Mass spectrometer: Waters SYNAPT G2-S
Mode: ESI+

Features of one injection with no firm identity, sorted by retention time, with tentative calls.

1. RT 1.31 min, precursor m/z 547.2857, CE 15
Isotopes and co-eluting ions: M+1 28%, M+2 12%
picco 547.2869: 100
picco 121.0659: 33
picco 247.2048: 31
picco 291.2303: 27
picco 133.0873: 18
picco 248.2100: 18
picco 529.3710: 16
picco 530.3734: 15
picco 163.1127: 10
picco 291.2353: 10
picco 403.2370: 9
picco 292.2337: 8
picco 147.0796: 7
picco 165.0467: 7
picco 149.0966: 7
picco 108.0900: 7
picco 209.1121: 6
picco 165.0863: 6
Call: Small ions: 163.1127 C11H15O+, 121.0659 C8H9O+.

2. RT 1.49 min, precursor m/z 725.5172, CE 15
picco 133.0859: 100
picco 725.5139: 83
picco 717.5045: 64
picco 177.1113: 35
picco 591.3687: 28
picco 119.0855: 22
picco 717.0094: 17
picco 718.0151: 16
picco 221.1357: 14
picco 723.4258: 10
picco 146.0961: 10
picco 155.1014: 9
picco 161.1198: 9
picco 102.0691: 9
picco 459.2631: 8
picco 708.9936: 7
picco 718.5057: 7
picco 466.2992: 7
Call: Small ions: 146.0961 C10H12N+, 119.0855 C9H11+. The spectrum may be mixed.

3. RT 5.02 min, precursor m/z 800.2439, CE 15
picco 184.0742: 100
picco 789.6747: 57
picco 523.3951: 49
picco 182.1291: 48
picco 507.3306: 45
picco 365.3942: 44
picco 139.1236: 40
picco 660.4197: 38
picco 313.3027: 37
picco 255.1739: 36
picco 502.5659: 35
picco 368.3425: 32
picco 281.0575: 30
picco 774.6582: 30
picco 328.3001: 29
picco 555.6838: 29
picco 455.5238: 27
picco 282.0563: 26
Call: Small ions: 139.1236 C8H15N2+.

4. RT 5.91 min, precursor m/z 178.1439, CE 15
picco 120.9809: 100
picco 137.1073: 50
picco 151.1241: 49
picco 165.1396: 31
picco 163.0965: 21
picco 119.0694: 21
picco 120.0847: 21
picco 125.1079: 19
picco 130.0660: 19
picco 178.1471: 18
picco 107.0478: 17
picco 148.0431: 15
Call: Ion formula probably C8H20NO3+. This ion alone may not settle the call. Much of the strong signal is not assigned to this ion. The spectrum may be mixed.

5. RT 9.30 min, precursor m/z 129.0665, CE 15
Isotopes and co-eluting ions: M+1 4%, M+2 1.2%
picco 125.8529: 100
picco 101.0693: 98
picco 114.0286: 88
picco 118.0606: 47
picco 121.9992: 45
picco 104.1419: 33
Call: Ion formula probably C5H9N2O2+. This scan alone may not settle the call. Much of the strong signal is not assigned to this ion.

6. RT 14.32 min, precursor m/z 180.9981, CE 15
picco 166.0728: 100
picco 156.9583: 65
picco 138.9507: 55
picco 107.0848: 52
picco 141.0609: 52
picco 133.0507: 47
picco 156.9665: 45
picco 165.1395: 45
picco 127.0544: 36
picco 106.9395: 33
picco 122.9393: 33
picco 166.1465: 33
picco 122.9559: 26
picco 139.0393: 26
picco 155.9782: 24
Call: No confident match or formula. The spectrum may be mixed.

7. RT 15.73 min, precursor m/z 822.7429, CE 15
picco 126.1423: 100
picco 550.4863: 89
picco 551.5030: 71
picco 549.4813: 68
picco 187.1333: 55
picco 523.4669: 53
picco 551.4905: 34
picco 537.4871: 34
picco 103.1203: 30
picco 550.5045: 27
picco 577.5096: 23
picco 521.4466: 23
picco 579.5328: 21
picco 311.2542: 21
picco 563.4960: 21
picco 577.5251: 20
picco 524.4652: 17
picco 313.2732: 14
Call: Ion formula probably C51H98NO6+. What was isolated is the M+2 isotope of that ion. The spectrum may be mixed.

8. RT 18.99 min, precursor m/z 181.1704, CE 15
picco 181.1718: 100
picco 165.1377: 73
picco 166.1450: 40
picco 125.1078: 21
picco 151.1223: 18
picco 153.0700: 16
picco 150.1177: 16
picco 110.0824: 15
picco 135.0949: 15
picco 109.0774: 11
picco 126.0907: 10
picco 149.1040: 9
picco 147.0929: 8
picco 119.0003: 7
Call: Small ions: 125.1078 C7H13N2+. The spectrum may be mixed.

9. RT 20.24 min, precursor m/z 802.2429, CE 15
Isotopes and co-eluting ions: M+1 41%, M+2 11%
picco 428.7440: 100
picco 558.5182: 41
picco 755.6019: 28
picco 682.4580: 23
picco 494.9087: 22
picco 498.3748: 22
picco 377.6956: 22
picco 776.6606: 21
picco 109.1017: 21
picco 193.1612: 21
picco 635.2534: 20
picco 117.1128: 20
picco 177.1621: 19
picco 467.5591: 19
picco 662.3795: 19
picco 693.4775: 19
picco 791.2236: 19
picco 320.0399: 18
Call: Small ions: 117.1128 C4H13N4+, 109.1017 C8H13+.

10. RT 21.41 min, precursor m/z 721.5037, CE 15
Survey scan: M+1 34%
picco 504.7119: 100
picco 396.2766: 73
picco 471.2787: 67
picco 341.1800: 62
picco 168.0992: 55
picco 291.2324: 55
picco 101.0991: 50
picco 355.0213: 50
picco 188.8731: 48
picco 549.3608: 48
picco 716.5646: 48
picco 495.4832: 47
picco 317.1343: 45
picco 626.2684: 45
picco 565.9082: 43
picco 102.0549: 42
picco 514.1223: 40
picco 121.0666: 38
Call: Small ions: 102.0549 C4H8NO2+.

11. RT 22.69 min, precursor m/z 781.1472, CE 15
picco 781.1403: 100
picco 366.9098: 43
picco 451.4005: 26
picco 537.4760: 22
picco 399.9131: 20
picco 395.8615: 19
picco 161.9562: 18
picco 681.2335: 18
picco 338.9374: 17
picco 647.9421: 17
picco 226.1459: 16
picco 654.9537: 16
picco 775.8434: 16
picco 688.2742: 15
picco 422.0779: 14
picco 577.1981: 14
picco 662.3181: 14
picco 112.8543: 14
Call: Not annotated. The spectrum may be mixed.
